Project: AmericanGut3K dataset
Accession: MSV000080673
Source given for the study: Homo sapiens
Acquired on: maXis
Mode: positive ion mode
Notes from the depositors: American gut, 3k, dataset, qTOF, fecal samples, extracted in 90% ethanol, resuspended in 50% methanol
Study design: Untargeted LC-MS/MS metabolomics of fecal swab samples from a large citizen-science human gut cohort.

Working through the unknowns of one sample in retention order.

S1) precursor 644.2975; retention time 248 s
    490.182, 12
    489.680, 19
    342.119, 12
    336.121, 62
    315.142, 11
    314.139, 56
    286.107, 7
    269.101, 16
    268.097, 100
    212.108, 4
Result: [2M+NH4]+ of C18H19NO4, probably Coumarin 314, CCOC(=O)c1cc2cc3c4c(c2oc1=O)CCCN4CCC3. Another ion of the same compound would help confirm this.

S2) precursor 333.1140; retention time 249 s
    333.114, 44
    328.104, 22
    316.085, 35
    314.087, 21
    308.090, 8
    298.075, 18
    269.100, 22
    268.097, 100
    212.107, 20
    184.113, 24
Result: Likely metal adduct ion.

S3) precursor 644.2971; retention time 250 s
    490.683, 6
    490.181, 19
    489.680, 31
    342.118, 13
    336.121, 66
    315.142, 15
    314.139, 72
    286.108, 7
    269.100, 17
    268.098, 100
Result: [2M+NH4]+ of C18H19NO4, probably Coumarin 314, CCOC(=O)c1cc2cc3c4c(c2oc1=O)CCCN4CCC3. Class: Coumarins and derivatives. Another ion of the same compound would help confirm this.

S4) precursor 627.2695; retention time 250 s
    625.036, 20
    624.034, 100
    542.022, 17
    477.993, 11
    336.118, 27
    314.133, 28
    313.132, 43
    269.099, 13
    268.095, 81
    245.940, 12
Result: Best ion formula, uncertain: C36H39N2O8+. Another ion of the same compound would help confirm this.

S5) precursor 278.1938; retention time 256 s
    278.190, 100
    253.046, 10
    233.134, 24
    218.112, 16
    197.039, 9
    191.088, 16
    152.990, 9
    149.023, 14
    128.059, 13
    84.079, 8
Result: Tentative formulas, best first: C17H28NS+ 0.18.

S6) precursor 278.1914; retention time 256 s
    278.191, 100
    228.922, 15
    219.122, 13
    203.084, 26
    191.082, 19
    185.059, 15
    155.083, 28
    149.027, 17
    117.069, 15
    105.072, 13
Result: Best ion formula, uncertain: C20H24N+. Much of the strong signal is not assigned to this ion.

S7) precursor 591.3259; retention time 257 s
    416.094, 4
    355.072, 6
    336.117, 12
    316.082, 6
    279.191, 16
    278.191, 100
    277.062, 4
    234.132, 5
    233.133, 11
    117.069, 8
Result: Best ion formula, uncertain: C29H52O10P+. A better scan would help confirm this. Much of the strong signal is not assigned to this ion.

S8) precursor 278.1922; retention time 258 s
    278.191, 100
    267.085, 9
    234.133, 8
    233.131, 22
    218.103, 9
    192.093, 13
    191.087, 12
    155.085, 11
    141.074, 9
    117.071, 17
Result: Best ion formula, uncertain: C20H24N+. A better scan would help confirm this.

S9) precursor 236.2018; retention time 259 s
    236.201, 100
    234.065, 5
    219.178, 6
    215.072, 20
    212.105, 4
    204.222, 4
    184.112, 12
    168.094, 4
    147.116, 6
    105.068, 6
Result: Fragments with one fitting formula: 147.116 C11H15+.

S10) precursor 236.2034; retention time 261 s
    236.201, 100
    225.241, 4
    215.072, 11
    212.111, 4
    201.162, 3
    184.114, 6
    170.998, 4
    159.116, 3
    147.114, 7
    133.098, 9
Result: Unassigned.

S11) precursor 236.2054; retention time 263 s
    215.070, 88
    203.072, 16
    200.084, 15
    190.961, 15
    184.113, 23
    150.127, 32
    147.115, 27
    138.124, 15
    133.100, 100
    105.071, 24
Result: Not annotated.

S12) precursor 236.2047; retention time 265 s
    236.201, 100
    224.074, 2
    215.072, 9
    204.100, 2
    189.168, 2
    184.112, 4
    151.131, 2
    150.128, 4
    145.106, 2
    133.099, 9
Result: Unassigned.

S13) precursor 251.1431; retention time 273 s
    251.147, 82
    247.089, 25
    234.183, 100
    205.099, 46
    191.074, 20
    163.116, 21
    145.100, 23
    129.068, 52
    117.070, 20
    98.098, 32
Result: Fragments with one fitting formula: 145.100 C11H13+, 117.070 C9H9+.

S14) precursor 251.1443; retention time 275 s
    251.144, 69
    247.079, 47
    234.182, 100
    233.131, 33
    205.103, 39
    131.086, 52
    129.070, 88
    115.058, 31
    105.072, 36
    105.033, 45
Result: Neutral losses: C2H6O to 205.103. Fragments with one fitting formula: 131.086 C10H11+, 129.070 C10H9+.

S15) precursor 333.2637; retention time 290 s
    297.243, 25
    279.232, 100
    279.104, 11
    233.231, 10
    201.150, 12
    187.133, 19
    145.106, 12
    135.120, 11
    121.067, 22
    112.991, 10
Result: Neutral losses: 2 H2O to 297.243, 3 H2O to 279.232. Peaks explained: 297.243 C18H33O3+, 279.232 C18H31O2+, 187.133 C10H19O3+. Best ion formula, uncertain: C18H37O5+. Class: Fatty Acyls.
Structure candidates for C18H36O5 [M+H]+, most likely first: Isophloionolic acid, O=C(O)CCCCCCCC(O)C(O)CCCCCCCCO 18% | 9,10,13-trihydroxystearic acid, CCCCCC(O)CCC(O)C(O)CCCCCCCC(=O)O 6% | 9,10,12-trihydroxyoctadecanoic acid, CCCCCCC(O)CC(O)C(O)CCCCCCCC(=O)O 6% | other 70%

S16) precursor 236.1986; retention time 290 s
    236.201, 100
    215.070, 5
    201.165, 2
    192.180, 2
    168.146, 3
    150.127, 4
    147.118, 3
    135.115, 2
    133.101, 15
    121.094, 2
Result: Fragments with one fitting formula: 150.127 C10H16N+.

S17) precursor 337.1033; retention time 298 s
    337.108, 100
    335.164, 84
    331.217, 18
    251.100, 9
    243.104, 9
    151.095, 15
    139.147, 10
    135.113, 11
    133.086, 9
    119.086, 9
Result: Fragments with one fitting formula: 139.147 C10H19+, 119.086 C9H11+.

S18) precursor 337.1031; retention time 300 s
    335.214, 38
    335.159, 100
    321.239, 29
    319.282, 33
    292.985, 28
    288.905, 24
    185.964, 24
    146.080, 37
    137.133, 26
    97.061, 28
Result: Fragments with one fitting formula: 146.080 C6H12NO3+.

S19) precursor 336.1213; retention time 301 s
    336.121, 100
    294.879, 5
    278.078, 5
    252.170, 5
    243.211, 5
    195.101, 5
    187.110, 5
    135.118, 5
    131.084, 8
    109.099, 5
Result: Ion formula C18H19NNaO4+; adduct and structure open. Another ion of the same compound would help confirm this.

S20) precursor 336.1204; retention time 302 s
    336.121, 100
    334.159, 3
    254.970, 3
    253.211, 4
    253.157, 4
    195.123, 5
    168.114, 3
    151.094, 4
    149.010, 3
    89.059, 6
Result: Ion formula C18H19NNaO4+; adduct and structure open. Another ion of the same compound would help confirm this.

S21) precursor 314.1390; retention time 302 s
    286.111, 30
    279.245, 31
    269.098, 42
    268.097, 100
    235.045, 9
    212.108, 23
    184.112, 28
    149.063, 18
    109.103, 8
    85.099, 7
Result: Neutral losses: C2H6O to 268.097. Fragment formulas: 268.097 C16H14NO3+, 184.112 C13H14N+. [M+H]+ of C18H19NO4; best candidate, uncertain: Coumarin 314, CCOC(=O)c1cc2cc3c4c(c2oc1=O)CCCN4CCC3.

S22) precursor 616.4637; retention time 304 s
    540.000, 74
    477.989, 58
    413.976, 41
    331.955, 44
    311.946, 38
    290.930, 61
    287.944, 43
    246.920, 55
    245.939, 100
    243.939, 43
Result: Best ion formula, uncertain: C30H66NO11+. A better scan would help confirm this. Much of the strong signal is not assigned to this ion.

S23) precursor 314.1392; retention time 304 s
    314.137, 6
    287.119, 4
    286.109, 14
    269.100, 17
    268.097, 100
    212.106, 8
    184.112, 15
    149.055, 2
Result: Neutral losses: C2H6O to 268.097. [M+H]+ of C18H19NO4, probably Coumarin 314, CCOC(=O)c1cc2cc3c4c(c2oc1=O)CCCN4CCC3. A better scan would help confirm this.
Structure candidates for C18H19NO4 [M+H]+, most likely first: Coumarin 314, CCOC(=O)c1cc2cc3c4c(c2oc1=O)CCCN4CCC3 82% | other 18%

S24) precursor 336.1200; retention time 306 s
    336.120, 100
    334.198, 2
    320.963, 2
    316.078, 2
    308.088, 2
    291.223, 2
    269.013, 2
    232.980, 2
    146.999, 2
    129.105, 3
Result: Neutral losses: C2H4 to 308.088. Ion formula C18H19NNaO4+; adduct and structure open. Another ion of the same compound would help confirm this.

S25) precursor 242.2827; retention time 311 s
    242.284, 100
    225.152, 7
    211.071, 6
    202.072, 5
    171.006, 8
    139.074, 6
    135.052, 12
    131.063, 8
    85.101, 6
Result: Ion formula C16H36N+; adduct and structure open. A better scan would help confirm this.

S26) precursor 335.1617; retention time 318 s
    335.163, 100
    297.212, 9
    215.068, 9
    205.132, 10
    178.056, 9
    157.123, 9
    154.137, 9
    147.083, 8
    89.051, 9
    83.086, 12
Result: Best ion formula, uncertain: C20H24NaO3+. Another ion of the same compound would help confirm this.

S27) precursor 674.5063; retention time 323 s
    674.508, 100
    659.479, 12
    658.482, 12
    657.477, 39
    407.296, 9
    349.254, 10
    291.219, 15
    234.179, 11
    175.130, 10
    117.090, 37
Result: Neutral losses: NH3 to 657.477. Best ion formula, uncertain: C33H72NO12+. A better scan would help confirm this.

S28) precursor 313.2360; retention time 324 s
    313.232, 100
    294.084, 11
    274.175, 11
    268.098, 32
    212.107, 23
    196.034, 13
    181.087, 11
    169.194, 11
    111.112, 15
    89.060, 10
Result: Fragments with one fitting formula: 169.194 C12H25+, 89.060 C4H9O2+. Possible markers: 89.060 (polyethylene glycol unit).

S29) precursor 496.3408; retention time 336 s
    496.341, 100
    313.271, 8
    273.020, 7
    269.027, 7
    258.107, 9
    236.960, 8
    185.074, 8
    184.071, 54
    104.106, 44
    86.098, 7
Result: Ion formula C24H51NO7P+; adduct and structure open.

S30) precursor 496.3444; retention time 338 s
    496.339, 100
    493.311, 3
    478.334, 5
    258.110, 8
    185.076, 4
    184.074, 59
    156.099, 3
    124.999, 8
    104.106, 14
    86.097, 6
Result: Fragments with one fitting formula: 104.106 C5H14NO+, 86.097 C5H12N+. Possible markers: 104.106 (choline).

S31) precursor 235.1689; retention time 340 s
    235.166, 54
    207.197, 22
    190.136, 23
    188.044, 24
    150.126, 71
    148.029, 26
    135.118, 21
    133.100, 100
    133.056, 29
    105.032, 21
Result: Fragments with one fitting formula: 133.100 C10H13+.

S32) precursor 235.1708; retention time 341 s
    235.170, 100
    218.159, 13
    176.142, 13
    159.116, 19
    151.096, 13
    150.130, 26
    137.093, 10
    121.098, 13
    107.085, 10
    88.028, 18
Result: Best ion formula, uncertain: C15H23O2+. A better scan would help confirm this.

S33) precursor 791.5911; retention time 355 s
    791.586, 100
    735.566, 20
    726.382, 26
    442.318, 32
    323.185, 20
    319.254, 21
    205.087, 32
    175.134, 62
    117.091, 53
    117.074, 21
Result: Best ion formula, uncertain: C42H84N2O9P+. A better scan would help confirm this.

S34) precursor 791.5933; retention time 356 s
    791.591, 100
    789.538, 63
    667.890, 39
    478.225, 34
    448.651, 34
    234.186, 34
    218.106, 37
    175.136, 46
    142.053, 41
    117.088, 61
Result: Best ion formula, uncertain: C42H84N2O9P+. A better scan would help confirm this.
